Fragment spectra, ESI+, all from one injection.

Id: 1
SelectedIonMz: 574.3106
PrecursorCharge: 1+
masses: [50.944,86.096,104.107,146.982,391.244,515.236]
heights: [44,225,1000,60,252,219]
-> Tentatively the lipid LPC 18:2;O2 (C26H50NO9P, [M+Na]+). (p = 0.80). Eluted at 261 s.
Assigned peaks: 515.236: C23H41NaO9P+ | 391.244: C21H36NaO5+ | 146.982: C2H5NaO4P+ | 104.107: C5H14NO+ | 86.096: C5H12N+

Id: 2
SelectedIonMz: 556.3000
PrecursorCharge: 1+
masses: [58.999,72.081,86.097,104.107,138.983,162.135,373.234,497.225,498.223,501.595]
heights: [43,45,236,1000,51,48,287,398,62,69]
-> Ion C26H48NNaO8P+, likely [M+Na]+ of C26H48NO8P; structure open. (p = 0.81). Eluted at 304 s.
Candidates for C26H48NO8P [M+Na]+, with the chance of each: CCCCCc1oc(CCCCCCC(=O)OCC(O)COP(=O)([O-])OCC[N+](C)(C)C)c(C)c1C (in silico) 12% | CCCCCc1oc(CCCCCCC(=O)OC(CO)COP(=O)([O-])OCC[N+](C)(C)C)c(C)c1C (in silico) 5% | other 83%
Assigned peaks: 498.223: C22H38NNaO8P+ | 104.107: C5H14NO+ | 86.097: C5H12N+ | 72.081: C4H10N+

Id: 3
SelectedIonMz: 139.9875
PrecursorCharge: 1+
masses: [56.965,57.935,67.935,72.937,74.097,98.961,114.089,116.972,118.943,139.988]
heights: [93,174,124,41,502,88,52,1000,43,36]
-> Reads as inorganic or metal-containing ion. (p = 0.80). Eluted at 292 s.

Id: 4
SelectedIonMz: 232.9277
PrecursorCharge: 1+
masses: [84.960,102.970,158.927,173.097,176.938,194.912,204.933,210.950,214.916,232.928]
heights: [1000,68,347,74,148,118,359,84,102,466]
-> Reads as inorganic or metal-containing ion. (p = 0.80). Eluted at 266 s.

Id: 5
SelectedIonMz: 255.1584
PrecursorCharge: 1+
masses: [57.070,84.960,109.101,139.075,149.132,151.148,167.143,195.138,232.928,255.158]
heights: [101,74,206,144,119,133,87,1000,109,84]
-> Ion C14H23O4+, likely [M+H]+ of C14H22O4; structure open. (p = 0.90). Eluted at 287 s.
Assigned peaks: 255.158: C14H23O4+ (precursor) | 195.138: C12H19O2+ | 167.143: C11H19O+ | 151.148: C11H19+ | 149.132: C11H17+ | 139.075: C8H11O2+ | 109.101: C8H13+ | 57.070: C4H9+

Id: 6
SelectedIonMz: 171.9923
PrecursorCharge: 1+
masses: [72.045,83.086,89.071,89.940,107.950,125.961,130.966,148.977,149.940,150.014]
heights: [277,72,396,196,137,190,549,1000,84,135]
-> Reads as inorganic or metal-containing ion. (p = 0.80). Eluted at 288 s.

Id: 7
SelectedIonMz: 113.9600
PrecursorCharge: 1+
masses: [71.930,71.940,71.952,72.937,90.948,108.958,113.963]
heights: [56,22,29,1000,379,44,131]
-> Reads as inorganic or metal-containing ion. (p = 0.80). Eluted at 278 s.

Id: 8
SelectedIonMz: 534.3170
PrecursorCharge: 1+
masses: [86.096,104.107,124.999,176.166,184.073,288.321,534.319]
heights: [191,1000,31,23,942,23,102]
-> Likely the lipid PC 18:2 (C26H48NO8P, [M+H]+). (p = 0.88). Eluted at 303 s.
Assigned peaks: 534.319: C26H49NO8P+ (precursor) | 184.073: C5H15NO4P+ | 104.107: C5H14NO+ | 86.096: C5H12N+

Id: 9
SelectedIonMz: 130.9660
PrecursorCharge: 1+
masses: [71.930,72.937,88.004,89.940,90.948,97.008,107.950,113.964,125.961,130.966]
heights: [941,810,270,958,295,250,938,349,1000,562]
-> Reads as iron adduct ion (FeC2H5NO2+). (p = 0.97). Eluted at 293 s.

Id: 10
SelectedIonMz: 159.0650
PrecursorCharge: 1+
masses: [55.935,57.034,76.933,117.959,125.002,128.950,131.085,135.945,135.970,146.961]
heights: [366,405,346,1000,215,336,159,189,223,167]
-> Ion C7H11O4+, likely [M+H]+ of C7H10O4; structure open. Some main peaks are unassigned, so the spectrum may be mixed. Eluted at 267 s.

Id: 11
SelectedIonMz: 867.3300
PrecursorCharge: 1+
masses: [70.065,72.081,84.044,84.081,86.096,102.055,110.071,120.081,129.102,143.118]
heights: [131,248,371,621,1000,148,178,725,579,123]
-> By mass alone: 143.118 C7H15N2O+, 129.102 C6H13N2O+, 120.081 C8H10N+, 110.071 C5H8N3+, 102.055 C4H8NO2+, 86.096 C5H12N+, 84.081 C5H10N+, 84.044 C4H6NO+, 72.081 C4H10N+, 70.065 C4H8N+. Possible markers: 120.081 (phenylalanine immonium), 110.071 (histidine immonium), 86.096 (leucine or isoleucine immonium). Eluted at 261 s.

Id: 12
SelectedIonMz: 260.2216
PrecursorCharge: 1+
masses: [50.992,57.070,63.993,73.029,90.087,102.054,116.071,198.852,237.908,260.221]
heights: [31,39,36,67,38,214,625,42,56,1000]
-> Ion C14H30NO3+, likely [M+H]+ of C14H29NO3; structure open. (p = 0.87). Eluted at 267 s.
Assigned peaks: 260.221: C14H30NO3+ (precursor) | 116.071: C5H10NO2+ | 102.054: C4H8NO2+ | 73.029: C3H5O2+ | 57.070: C4H9+

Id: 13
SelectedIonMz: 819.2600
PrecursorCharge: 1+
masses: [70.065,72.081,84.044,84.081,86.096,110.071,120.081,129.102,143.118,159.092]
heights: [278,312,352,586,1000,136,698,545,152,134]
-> By mass alone: 159.092 C10H11N2+, 143.118 C7H15N2O+, 129.102 C6H13N2O+, 120.081 C8H10N+, 110.071 C5H8N3+, 86.096 C5H12N+, 84.081 C5H10N+, 84.044 C4H6NO+, 72.081 C4H10N+, 70.065 C4H8N+. Possible markers: 120.081 (phenylalanine immonium), 86.096 (leucine or isoleucine immonium), 84.081 (lysine or pipecolate immonium). Eluted at 266 s.

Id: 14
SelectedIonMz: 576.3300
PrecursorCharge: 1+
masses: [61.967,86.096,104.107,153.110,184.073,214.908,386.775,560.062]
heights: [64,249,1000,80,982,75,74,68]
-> Ion C28H51NO9P+, likely [M+H]+ of C28H50NO9P; structure open. (p = 0.95). Eluted at 284 s.
Assigned peaks: 184.073: C5H15NO4P+ | 104.107: C5H14NO+ | 86.096: C5H12N+

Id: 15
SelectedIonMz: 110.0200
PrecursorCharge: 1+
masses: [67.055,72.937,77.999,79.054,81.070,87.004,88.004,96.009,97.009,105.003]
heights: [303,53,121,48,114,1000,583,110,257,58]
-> Reads as magnesium adduct ion (MgC2H4N3O+). (p = 0.91). Eluted at 281 s.

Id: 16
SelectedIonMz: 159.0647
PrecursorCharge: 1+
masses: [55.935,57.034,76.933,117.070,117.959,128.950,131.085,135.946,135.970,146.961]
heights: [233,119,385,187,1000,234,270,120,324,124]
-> Tentative composition C7H11O4+. A better scan would help confirm this. Some main peaks are unassigned, so the spectrum may be mixed. Eluted at 306 s.

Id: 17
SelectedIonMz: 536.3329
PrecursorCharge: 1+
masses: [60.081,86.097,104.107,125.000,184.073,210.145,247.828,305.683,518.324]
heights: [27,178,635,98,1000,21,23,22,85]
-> Tentatively the lipid LPC 18:2;O (C26H50NO8P, [M+H]+). (p = 0.95). Eluted at 299 s.
Assigned peaks: 518.324: C26H49NO7P+ | 184.073: C5H15NO4P+ | 125.000: C2H6O4P+ | 104.107: C5H14NO+ | 86.097: C5H12N+

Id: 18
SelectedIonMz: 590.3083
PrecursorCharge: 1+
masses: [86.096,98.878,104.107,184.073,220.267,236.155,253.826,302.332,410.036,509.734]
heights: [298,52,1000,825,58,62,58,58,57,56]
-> Tentative composition C28H49NO10P+. (p = 0.75). Eluted at 270 s.
Assigned peaks: 184.073: C5H15NO4P+ | 104.107: C5H14NO+ | 86.096: C5H12N+

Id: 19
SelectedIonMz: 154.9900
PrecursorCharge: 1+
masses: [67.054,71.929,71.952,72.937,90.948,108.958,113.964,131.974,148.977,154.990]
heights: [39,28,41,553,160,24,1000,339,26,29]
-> Reads as inorganic or metal-containing ion. (p = 0.80). Eluted at 287 s.

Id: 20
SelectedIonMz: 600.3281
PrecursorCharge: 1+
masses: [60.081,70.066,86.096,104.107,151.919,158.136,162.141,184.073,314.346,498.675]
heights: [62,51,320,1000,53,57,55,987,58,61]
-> Ion C30H51NO9P+, likely [M+H]+ of C30H50NO9P; structure open. (p = 0.70). Eluted at 283 s.
Assigned peaks: 184.073: C5H15NO4P+ | 104.107: C5H14NO+ | 86.096: C5H12N+ | 70.066: C4H8N+ | 60.081: C3H10N+

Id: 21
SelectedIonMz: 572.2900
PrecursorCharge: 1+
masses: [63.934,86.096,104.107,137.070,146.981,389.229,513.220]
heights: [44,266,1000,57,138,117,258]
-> By mass alone: 104.107 C5H14NO+, 86.096 C5H12N+. Possible markers: 104.107 (choline), 86.096 (leucine or isoleucine immonium). Eluted at 280 s.

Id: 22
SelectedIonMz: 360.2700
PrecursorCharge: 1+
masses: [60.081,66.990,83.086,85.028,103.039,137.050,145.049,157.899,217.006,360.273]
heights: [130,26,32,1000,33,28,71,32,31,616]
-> By mass alone: 85.028 C4H5O2+, 60.081 C3H10N+. Possible markers: 85.028 (the acylcarnitine marker). Eluted at 280 s.

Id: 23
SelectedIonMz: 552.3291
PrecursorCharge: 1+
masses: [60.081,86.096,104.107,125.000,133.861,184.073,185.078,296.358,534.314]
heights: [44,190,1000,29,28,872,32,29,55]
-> Tentatively the lipid LPC 18:2;O2 (C26H50NO9P, [M+H]+). (p = 0.91). Eluted at 260 s.
Assigned peaks: 184.073: C5H15NO4P+ | 104.107: C5H14NO+ | 86.096: C5H12N+ | 60.081: C3H10N+

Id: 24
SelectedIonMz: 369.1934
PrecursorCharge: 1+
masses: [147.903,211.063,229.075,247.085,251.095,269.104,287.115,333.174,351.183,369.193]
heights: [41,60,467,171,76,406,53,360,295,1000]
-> Mass differences fit H2O to 351.183. Eluted at 264 s.

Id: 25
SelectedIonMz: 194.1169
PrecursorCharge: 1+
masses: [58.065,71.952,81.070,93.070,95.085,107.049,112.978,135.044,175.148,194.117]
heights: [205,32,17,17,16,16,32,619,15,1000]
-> Ion C11H16NO2+, likely [M]+ of C11H16NO2; structure open. (p = 0.77). Eluted at 283 s.
Candidates for C11H16NO2 [M]+, with the chance of each: (4-carboxyphenyl)methyl-trimethylazanium, C[N+](C)(C)Cc1ccc(C(=O)O)cc1 48% | (3-carboxyphenyl)methyl-trimethylazanium, C[N+](C)(C)Cc1cccc(C(=O)O)c1 3% | other 49%
Assigned peaks: 194.117: C11H16NO2+ (precursor) | 135.044: C8H7O2+ | 58.065: C3H8N+

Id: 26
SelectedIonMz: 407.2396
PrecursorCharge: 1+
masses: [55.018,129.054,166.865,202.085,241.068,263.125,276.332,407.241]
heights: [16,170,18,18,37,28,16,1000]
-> Tentative composition C21H36NaO6+. Another ion of the same compound would help confirm this. (p = 0.79). Eluted at 290 s.
Assigned peaks: 407.241: C21H36NaO6+ (precursor) | 263.125: C13H20NaO4+ | 241.068: C9H14NaO6+ | 129.054: C6H9O3+ | 55.018: C3H3O+

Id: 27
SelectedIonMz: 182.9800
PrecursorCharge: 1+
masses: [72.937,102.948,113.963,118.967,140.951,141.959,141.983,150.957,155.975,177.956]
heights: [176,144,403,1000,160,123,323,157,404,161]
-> Reads as inorganic or metal-containing ion. (p = 0.80). Eluted at 306 s.

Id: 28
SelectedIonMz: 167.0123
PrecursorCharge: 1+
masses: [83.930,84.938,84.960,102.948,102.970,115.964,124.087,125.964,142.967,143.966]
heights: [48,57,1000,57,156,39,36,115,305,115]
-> Reads as inorganic or metal-containing ion. (p = 0.80). Eluted at 276 s.

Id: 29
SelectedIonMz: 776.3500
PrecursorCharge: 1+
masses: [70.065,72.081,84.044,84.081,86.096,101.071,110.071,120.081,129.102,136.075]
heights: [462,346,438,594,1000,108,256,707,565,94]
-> By mass alone: 136.075 C8H10NO+, 129.102 C6H13N2O+, 120.081 C8H10N+, 110.071 C5H8N3+, 101.071 C4H9N2O+, 86.096 C5H12N+, 84.081 C5H10N+, 84.044 C4H6NO+, 72.081 C4H10N+, 70.065 C4H8N+. Possible markers: 120.081 (phenylalanine immonium), 110.071 (histidine immonium), 86.096 (leucine or isoleucine immonium). Eluted at 275 s.

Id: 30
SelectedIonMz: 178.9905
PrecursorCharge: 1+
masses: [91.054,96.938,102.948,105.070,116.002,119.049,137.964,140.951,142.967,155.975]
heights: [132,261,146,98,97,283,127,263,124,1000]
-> Reads as inorganic or metal-containing ion. (p = 0.80). Eluted at 269 s.

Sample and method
Source: Mus musculus
MS platform: Q Exactive
Preparation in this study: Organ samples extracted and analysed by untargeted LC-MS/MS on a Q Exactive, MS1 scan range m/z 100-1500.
Material: heart
Sex: female
Study: ABX 3D Mouse Plates 22-28
